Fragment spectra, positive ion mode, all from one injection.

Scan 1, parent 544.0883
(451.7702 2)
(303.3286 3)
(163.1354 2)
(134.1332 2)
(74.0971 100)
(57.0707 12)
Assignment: Fragments with one fitting formula: 74.0971 C4H12N+. Formula candidates: C28H18NO11+ (score 0.34, explains 42%). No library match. tR 617 s.

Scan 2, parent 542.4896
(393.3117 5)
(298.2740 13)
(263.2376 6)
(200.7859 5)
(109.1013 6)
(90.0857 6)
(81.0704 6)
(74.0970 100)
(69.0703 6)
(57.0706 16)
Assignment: Fragments with one fitting formula: 109.1013 C8H13+, 81.0704 C6H9+, 74.0970 C4H12N+, 69.0703 C5H9+. Formula candidates: C31H64N3O4+ (score 0.19, explains 68%). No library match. tR 620 s.

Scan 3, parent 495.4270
(303.3241 9)
(217.1642 18)
(217.1380 26)
(171.1493 100) C9H19N2O+
(154.1228 98) C9H16NO+
(109.1016 5) C8H13+
(89.0603 12)
(74.0969 30) C4H12N+
(57.0706 8) C4H9+
Assignment: Tentative composition C28H55N4O3+. tR 624 s.

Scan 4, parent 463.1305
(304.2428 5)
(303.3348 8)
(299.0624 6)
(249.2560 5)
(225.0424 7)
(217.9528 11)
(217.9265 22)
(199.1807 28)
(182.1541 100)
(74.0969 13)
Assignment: Ion formula C23H22F3N2O3S+; adduct and structure open. This scan alone may not settle the call. tR 635 s.

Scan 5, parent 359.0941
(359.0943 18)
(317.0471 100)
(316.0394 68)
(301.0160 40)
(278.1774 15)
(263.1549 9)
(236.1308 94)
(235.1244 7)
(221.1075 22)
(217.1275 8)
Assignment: Precursor loses C3H6 to 317.0471. Formula candidates: C14H20ClN4O3S+ (score 0.10, explains 68%). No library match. tR 636 s.

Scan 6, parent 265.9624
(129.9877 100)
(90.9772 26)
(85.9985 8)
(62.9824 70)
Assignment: Reads as inorganic or metal-containing ion. tR 637 s.

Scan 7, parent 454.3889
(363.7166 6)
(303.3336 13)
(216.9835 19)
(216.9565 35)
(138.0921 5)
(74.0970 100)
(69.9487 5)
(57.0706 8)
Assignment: Fragments with one fitting formula: 138.0921 C8H12NO+, 74.0970 C4H12N+. No confident formula. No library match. tR 640 s.

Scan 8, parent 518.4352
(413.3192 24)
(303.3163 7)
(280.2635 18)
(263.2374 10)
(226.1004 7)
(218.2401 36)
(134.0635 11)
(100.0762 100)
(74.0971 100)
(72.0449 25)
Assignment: Fragments with one fitting formula: 100.0762 C5H10NO+, 74.0971 C4H12N+, 72.0449 C3H6NO+. No confident formula. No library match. tR 650 s.

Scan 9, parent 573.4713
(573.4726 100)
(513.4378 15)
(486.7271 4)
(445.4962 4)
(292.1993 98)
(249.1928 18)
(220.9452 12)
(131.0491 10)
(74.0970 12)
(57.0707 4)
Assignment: Fragments with one fitting formula: 131.0491 C9H7O+, 74.0970 C4H12N+. No confident formula. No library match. tR 652 s.

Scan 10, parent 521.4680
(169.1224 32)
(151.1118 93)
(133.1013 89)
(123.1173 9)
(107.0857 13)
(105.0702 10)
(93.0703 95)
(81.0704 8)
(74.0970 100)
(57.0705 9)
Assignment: Formula candidates: C32H61N2O3+ (score 0.79, explains 91%). If right, neutral C32H60N2O3, [M+H]+. Assuming C32H61N2O3+: peaks explained: 169.1224 C10H17O2+, 151.1118 C10H15O+, 133.1013 C10H13+, 123.1173 C9H15+, 107.0857 C8H11+, 105.0702 C8H9+, 93.0703 C7H9+, 81.0704 C6H9+, 74.0970 C4H12N+, 57.0705 C4H9+. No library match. tR 655 s.

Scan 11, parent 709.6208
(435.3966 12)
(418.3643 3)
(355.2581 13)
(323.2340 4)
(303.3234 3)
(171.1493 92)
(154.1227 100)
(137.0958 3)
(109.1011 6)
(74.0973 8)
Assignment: Fragments with one fitting formula: 171.1493 C9H19N2O+, 154.1227 C9H16NO+, 109.1011 C8H13+. Formula candidates: C41H81N4O5+ (score 0.23, explains 66%). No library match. tR 656 s.

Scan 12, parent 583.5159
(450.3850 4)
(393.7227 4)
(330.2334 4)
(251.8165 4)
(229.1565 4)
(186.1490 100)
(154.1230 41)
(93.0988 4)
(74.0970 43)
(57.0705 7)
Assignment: Fragments with one fitting formula: 154.1230 C9H16NO+, 74.0970 C4H12N+, 57.0705 C4H9+. Formula candidates: C33H67N4O4+ (score 0.20, explains 68%). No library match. tR 659 s.

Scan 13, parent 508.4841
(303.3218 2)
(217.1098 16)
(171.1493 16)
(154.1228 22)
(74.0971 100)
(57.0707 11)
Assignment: Fragments with one fitting formula: 171.1493 C9H19N2O+, 154.1228 C9H16NO+, 74.0971 C4H12N+. Formula candidates: C31H62N3O2+ (score 0.44, explains 83%). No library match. tR 662 s.

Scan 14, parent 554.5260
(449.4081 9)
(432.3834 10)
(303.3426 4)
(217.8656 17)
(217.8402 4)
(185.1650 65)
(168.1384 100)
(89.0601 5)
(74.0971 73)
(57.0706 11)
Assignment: Fragments with one fitting formula: 168.1384 C10H18NO+, 89.0601 C4H9O2+, 74.0971 C4H12N+. Formula candidates: C33H68N3O3+ (score 0.28, explains 53%). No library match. tR 664 s.

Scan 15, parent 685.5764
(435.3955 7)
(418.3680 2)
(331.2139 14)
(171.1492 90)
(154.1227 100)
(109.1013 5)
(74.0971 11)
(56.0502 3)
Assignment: Fragments with one fitting formula: 171.1492 C9H19N2O+, 154.1227 C9H16NO+, 109.1013 C8H13+, 74.0971 C4H12N+. No confident formula. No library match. tR 665 s.

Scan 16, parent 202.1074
(202.1075 50) C9H16NO4+ (precursor)
(161.0824 36)
(159.9019 4)
(148.0896 3)
(130.0865 44) C6H12NO2+ (C3H4O2 lost)
(120.9811 3)
(120.0564 5)
(93.0449 5)
(73.0291 100) C3H5O2+
(53.9603 3)
Assignment: Ion formula C9H16NO4+; adduct and structure open. This scan alone may not settle the call. tR 668 s.

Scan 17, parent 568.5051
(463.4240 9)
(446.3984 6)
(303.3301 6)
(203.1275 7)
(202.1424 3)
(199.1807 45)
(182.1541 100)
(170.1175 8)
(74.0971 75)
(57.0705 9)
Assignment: Fragments with one fitting formula: 74.0971 C4H12N+, 57.0705 C4H9+. Formula candidates: C33H66N3O4+ (score 0.24, explains 62%). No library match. tR 671 s.

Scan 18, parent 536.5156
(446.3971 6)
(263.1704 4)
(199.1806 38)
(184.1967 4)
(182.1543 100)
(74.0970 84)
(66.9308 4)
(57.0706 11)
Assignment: Fragments with one fitting formula: 74.0970 C4H12N+. Formula candidates: C33H66N3O2+ (score 0.35, explains 68%). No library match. tR 676 s.

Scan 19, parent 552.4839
(470.3636 12)
(135.8461 6)
(89.0603 8)
(85.1018 8) C6H13+
(74.0971 100)
(71.0862 13) C5H11+
(57.0707 27) C4H9+
Assignment: Tentative composition C30H66NO7+. The call may need more than this one scan. tR 678 s.

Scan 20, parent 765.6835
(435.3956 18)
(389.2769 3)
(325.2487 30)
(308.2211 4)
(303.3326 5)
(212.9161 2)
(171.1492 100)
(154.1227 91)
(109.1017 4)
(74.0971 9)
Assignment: Fragments with one fitting formula: 171.1492 C9H19N2O+, 154.1227 C9H16NO+, 74.0971 C4H12N+. No confident formula. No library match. tR 680 s.

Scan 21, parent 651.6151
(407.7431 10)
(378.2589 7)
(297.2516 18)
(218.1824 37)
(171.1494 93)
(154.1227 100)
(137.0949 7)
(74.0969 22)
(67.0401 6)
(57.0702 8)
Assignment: Fragments with one fitting formula: 171.1494 C9H19N2O+, 154.1227 C9H16NO+, 74.0969 C4H12N+, 57.0702 C4H9+. No confident formula. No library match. tR 682 s.

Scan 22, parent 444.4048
(438.4452 3)
(336.2422 3)
(303.3296 6)
(268.0455 3)
(217.0210 15)
(216.9934 12)
(74.0971 100) C4H12N+
(57.0706 11) C4H9+
Assignment: Tentative composition C26H54NO4+. This ion alone may not settle the call. tR 684 s.

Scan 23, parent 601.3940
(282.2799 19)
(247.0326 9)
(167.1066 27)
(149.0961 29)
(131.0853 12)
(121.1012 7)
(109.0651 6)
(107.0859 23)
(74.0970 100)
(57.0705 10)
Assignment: Fragments with one fitting formula: 149.0961 C10H13O+, 121.1012 C9H13+, 109.0651 C7H9O+, 107.0859 C8H11+, 74.0970 C4H12N+, 57.0705 C4H9+. No confident formula. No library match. tR 685 s.

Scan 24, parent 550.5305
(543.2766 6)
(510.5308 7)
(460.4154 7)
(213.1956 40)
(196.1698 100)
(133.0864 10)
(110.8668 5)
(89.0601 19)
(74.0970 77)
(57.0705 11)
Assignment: Fragments with one fitting formula: 133.0864 C6H13O3+, 89.0601 C4H9O2+, 74.0970 C4H12N+, 57.0705 C4H9+. Commonly read as 89.0601 (polyethylene glycol unit), though other structures fit. No confident formula. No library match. tR 686 s.

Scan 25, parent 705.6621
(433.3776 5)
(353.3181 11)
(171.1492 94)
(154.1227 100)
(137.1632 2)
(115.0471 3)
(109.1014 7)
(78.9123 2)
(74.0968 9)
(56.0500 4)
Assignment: Fragments with one fitting formula: 171.1492 C9H19N2O+, 154.1227 C9H16NO+, 109.1014 C8H13+, 74.0968 C4H12N+. Formula candidates: C43H85N4O3+ (score 0.24, explains 82%). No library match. tR 715 s.

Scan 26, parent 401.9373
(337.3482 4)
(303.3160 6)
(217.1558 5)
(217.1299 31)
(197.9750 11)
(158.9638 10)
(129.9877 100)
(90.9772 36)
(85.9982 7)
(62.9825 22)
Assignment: Reads as inorganic or metal-containing ion. tR 719 s.

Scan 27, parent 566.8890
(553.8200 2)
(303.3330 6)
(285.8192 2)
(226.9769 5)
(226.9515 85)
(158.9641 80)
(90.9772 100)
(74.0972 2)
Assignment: Reads as inorganic or metal-containing ion. tR 746 s.

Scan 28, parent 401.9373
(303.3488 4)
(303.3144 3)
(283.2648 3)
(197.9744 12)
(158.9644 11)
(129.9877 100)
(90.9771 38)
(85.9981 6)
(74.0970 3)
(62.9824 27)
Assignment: Reads as inorganic or metal-containing ion. tR 747 s.

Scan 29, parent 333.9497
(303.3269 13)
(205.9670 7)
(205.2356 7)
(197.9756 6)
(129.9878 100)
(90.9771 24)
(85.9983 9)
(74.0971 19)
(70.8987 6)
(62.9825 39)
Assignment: Reads as inorganic or metal-containing ion. tR 748 s.

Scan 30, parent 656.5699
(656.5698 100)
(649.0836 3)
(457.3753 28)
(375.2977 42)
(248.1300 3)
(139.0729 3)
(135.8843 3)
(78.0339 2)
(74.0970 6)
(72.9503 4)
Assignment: Fragments with one fitting formula: 78.0339 C5H4N+, 74.0970 C4H12N+. No confident formula. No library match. tR 757 s.

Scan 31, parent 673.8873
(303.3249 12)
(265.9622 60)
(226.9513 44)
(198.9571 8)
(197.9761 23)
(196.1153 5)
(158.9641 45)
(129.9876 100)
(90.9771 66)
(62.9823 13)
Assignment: Reads as inorganic or metal-containing ion. tR 766 s.

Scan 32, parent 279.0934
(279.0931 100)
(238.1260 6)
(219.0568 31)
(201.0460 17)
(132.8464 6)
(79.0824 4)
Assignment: Triphenylphosphine oxide, O=P(c1ccccc1)(c1ccccc1)c1ccccc1; C18H15OP, [M+H]+. No standard was run. tR 771 s.

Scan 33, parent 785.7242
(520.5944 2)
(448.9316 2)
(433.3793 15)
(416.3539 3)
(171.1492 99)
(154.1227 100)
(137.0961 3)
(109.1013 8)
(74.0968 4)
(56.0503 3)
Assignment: Fragments with one fitting formula: 171.1492 C9H19N2O+, 154.1227 C9H16NO+, 109.1013 C8H13+. No confident formula. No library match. tR 777 s.

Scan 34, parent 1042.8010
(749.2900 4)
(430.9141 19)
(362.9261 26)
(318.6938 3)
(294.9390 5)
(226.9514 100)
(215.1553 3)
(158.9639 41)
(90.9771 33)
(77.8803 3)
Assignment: Probably not a sample metabolite as such: salt cluster ion, C15H11O26F6Na14+. tR 779 s.

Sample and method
Mass spectrometer: Q Exactive
Sample: method: LC-MS/MS positive mode, Q Exactive; run type: blank
Dataset: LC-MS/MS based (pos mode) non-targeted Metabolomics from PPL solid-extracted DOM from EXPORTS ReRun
